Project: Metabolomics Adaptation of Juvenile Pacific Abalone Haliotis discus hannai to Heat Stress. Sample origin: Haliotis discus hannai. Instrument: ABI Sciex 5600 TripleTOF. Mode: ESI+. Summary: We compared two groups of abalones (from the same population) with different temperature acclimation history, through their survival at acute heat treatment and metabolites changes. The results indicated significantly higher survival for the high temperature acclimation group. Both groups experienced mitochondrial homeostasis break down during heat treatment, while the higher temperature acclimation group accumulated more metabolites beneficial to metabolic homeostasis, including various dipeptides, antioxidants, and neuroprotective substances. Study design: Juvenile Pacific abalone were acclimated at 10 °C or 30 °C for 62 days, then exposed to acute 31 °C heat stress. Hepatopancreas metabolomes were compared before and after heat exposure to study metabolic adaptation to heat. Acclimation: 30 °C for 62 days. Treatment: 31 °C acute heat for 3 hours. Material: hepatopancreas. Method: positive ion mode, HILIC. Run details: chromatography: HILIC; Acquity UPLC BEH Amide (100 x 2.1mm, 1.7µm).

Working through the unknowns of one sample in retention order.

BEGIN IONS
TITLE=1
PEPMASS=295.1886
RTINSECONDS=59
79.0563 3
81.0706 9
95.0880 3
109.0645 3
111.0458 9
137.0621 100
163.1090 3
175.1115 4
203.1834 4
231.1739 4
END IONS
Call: Tentative composition C17H27O4+. This scan alone may not settle the call. (p = 0.89).
Peak assignments: 81.0706 C6H9+; 111.0458 C6H7O2+; 137.0621 C8H9O2+; 175.1115 C12H15O+

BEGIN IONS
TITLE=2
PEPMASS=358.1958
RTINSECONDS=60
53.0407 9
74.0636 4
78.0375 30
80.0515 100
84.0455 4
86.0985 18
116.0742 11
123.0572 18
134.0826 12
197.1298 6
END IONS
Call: Tentative composition C16H28N3O6+. The call may need more than this one scan. (p = 0.75).
Peak assignments: 80.0515 C5H6N+; 84.0455 C4H6NO+; 86.0985 C5H12N+; 123.0572 C6H7N2O+; 134.0826 C5H12NO3+; 197.1298 C10H17N2O2+

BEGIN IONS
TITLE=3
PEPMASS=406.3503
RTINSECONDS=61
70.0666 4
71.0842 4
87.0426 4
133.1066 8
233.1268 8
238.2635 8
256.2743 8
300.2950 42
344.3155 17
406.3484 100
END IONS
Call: Fragments with one fitting formula: 70.0666 C4H8N+. Candidate ion formulas, none certain: C22H48NO5+ 0.35. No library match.

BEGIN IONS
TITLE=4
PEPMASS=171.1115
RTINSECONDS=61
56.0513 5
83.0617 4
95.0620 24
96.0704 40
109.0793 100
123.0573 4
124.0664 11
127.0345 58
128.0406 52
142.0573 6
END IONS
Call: Ion C8H15N2O2+, likely [M+H]+ of C8H14N2O2; structure open. Much of the strong signal is not assigned to this ion.

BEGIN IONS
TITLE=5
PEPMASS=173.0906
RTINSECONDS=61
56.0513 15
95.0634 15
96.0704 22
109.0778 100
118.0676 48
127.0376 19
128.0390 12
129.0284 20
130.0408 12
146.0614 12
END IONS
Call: Formula: undetermined. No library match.

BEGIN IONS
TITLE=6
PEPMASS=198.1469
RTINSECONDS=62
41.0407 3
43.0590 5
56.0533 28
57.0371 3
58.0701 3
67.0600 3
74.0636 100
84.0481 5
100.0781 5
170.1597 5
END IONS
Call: Tentative composition C11H20NO2+. Much of the strong signal is not assigned to this ion.

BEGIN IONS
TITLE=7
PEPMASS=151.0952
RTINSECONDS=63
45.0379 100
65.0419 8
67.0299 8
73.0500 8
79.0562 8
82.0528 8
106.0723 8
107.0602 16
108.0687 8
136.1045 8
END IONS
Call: Tentative composition C6H15O4+. The call may need more than this one scan. Much of the strong signal is not assigned to this ion.

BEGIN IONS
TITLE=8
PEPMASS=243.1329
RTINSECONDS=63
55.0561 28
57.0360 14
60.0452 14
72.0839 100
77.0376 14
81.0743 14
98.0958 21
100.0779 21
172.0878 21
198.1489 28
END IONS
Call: Tentative composition C11H19N2O4+. The call may need more than this one scan. Much of the strong signal is not assigned to this ion.

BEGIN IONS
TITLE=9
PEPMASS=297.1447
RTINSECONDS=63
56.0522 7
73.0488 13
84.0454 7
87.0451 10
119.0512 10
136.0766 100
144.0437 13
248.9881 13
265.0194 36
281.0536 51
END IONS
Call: Fragments with one fitting formula: 87.0451 C4H7O2+, 84.0454 C4H6NO+. Formula: undetermined. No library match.

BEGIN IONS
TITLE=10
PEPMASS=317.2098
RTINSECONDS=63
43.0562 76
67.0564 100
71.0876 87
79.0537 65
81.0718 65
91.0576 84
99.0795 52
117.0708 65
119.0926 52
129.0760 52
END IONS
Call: Ion formula C20H29O3+; adduct and structure open. Much of the strong signal is not assigned to this ion.

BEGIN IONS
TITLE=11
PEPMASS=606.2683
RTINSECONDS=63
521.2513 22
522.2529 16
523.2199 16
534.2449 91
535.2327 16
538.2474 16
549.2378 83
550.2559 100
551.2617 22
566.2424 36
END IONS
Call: Candidate ion formulas, none certain: C22H44N3O16+ 0.28. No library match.

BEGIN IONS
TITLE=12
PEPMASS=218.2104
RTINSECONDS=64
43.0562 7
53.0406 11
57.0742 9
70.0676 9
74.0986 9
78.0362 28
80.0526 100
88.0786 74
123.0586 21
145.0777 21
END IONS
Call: Tentative composition C12H28NO2+. This scan alone may not settle the call. Much of the strong signal is not assigned to this ion.

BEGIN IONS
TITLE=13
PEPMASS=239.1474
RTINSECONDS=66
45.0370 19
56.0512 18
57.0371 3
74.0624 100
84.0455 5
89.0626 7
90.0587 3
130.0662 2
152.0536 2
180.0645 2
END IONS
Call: Tentative composition C10H23O6+. The call may need more than this one scan. Much of the strong signal is not assigned to this ion.

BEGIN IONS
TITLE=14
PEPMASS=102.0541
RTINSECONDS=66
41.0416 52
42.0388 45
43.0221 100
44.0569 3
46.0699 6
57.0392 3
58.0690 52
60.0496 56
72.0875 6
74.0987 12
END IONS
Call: Tentative composition C4H8NO2+. The call may need more than this one scan. Much of the strong signal is not assigned to this ion.

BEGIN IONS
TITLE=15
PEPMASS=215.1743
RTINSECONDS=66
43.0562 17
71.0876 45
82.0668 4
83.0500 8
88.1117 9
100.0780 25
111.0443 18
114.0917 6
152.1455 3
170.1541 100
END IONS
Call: [M+H]+ of C11H22N2O2; a weak lead is N'-pentylhexanediamide, CCCCCNC(=O)CCCCC(N)=O or something close to it. (p = 0.52).
Peak assignments: 71.0876 C5H11+; 82.0668 C5H8N+; 83.0500 C5H7O+; 88.1117 C5H14N+; 100.0780 C5H10NO+; 111.0443 C6H7O2+; 114.0917 C6H12NO+; 170.1541 C10H20NO+
Candidates for C11H22N2O2 [M+H]+, with the chance of each: N'-pentylhexanediamide, CCCCCNC(=O)CCCCC(N)=O (0.44); none of these (0.56)

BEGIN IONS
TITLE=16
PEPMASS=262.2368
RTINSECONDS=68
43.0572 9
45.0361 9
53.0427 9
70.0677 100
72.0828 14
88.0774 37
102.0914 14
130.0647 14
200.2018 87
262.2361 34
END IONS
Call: Tentative composition C14H32NO3+. (p = 0.57).
Peak assignments: 72.0828 C4H10N+; 88.0774 C4H10NO+; 102.0914 C5H12NO+; 200.2018 C12H26NO+
Candidates for C14H31NO3 [M+H]+, with the chance of each: 2-[2-(2-hydroxyethoxy)ethyl-octylamino]ethanol, CCCCCCCCN(CCO)CCOCCO (0.31); none of these (0.69)

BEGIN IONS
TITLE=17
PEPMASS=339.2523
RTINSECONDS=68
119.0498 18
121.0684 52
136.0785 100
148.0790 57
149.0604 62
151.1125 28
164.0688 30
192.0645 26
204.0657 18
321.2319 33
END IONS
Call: Tentative composition C20H35O4+. Another ion of the same compound would help confirm this. Much of the strong signal is not assigned to this ion. The spectrum may be mixed.

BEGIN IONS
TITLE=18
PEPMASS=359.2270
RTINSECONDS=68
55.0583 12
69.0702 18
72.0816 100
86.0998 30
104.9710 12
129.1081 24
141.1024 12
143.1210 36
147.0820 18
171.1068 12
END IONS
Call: Tentative composition C16H31N4O5+. The call may need more than this one scan. (p = 0.82).
Peak assignments: 69.0702 C5H9+; 72.0816 C4H10N+; 141.1024 C7H13N2O+; 147.0820 C10H11O+
Candidates for C16H30N4O5 [M+H]+, with the chance of each: Gln-Val-Leu, CC(C)CC(NC(=O)C(NC(=O)C(N)CCC(N)=O)C(C)C)C(=O)O (0.12); none of these (0.88)

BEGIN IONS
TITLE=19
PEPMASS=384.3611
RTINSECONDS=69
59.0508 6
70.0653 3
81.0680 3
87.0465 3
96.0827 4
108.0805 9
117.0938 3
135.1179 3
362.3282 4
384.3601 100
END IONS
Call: Fragments with one fitting formula: 96.0827 C6H10N+, 70.0653 C4H8N+, 59.0508 C3H7O+. Commonly read as 70.0653 (proline immonium), though other structures fit. Formula: undetermined. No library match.

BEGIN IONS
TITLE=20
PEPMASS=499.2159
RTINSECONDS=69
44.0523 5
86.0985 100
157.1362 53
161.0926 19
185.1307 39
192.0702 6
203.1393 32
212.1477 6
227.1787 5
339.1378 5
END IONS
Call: Fragments with one fitting formula: 157.1362 C8H17N2O+, 86.0985 C5H12N+. Commonly read as 86.0985 (leucine or isoleucine immonium), though other structures fit. Formula: undetermined. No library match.

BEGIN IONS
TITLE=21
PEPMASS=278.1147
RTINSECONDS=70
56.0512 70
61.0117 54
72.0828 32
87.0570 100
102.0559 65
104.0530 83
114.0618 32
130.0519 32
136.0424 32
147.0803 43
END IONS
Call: Candidate ion formulas, none certain: C10H20N3O4S+ 0.59. Top candidate: [M+H]+ of C10H19N3O4S. Assuming C10H20N3O4S+: main product ions: 136.0424 C4H10NO2S+, 130.0519 C5H8NO3+, 104.0530 C4H10NS+, 102.0559 C4H8NO2+, 87.0570 C3H7N2O+, 72.0828 C4H10N+, 61.0117 C2H5S+, 56.0512 C3H6N+. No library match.

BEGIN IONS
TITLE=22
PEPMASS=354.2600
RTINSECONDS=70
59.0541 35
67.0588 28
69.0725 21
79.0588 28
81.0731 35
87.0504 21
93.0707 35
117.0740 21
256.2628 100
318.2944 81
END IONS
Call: Tentative composition C20H36NO4+. Much of the strong signal is not assigned to this ion.

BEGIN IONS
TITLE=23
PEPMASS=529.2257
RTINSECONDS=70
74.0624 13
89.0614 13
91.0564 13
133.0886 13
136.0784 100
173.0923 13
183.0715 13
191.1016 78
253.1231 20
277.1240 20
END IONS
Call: Fragments with one fitting formula: 89.0614 C4H9O2+. Formula: undetermined. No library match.

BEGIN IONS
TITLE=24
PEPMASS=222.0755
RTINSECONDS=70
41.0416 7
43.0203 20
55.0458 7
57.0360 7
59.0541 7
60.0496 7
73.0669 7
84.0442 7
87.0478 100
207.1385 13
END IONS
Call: Fragments with one fitting formula: 73.0669 C4H9O+. Formula: undetermined. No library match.

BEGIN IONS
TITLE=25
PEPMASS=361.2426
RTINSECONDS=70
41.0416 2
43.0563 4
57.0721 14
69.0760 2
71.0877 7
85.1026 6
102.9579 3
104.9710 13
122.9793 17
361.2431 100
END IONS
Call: Fragments with one fitting formula: 85.1026 C6H13+, 71.0877 C5H11+. Formula: undetermined. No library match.

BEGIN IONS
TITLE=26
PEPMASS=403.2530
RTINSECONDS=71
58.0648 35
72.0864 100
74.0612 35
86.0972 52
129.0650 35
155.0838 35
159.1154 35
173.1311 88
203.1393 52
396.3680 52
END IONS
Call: Fragments with one fitting formula: 86.0972 C5H12N+, 74.0612 C3H8NO+, 58.0648 C3H8N+. Commonly read as 86.0972 (leucine or isoleucine immonium), though other structures fit. Formula: undetermined. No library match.

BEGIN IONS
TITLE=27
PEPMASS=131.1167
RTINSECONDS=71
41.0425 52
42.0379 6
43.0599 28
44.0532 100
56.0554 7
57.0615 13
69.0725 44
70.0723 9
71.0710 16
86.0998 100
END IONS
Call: Tentative composition C6H15N2O+. The call may need more than this one scan. Much of the strong signal is not assigned to this ion.

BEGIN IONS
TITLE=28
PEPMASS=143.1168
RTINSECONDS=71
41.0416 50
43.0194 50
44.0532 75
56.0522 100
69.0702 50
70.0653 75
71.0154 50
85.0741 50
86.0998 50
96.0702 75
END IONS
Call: Tentative composition C7H15N2O+. The call may need more than this one scan. Much of the strong signal is not assigned to this ion.

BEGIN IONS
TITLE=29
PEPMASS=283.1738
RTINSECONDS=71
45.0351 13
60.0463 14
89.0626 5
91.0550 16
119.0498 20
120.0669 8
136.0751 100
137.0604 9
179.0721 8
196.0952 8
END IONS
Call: Tentative composition C12H27O7+. The call may need more than this one scan. (p = 0.59).
Peak assignments: 45.0351 C2H5O+; 91.0550 C7H7+; 119.0498 C8H7O+; 137.0604 C8H9O2+
Candidates for C12H26O7 [M+H]+, with the chance of each: Hexaethylene glycol, OCCOCCOCCOCCOCCOCCO (0.39); none of these (0.61)

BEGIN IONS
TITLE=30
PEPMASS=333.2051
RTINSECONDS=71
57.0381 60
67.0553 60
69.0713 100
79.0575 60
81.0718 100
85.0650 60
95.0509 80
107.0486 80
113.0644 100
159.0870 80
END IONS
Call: Fragments with one fitting formula: 81.0718 C6H9+, 69.0713 C5H9+, 67.0553 C5H7+. Formula: undetermined. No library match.

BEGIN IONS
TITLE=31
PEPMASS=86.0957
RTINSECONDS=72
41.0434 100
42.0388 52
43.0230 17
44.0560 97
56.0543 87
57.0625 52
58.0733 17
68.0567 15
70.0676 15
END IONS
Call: Tentative composition C5H12N+. Much of the strong signal is not assigned to this ion.

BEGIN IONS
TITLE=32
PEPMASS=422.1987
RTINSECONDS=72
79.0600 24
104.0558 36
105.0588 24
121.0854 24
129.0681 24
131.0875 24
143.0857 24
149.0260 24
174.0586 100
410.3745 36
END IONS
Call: Fragments with one fitting formula: 131.0875 C10H11+, 121.0854 C5H13O3+. Formula: undetermined. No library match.

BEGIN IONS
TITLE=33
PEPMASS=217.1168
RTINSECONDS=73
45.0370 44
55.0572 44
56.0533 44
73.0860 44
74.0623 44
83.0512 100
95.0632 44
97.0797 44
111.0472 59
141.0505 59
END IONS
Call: Ion formula C9H17N2O4+; adduct and structure open. Another ion of the same compound would help confirm this. Much of the strong signal is not assigned to this ion.

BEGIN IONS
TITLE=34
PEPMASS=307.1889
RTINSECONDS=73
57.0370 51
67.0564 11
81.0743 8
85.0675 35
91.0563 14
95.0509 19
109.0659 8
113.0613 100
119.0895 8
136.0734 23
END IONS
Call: Tentative composition C18H27O4+. (p = 0.64).
Peak assignments: 91.0563 C7H7+; 95.0509 C6H7O+; 109.0659 C7H9O+; 113.0613 C6H9O2+
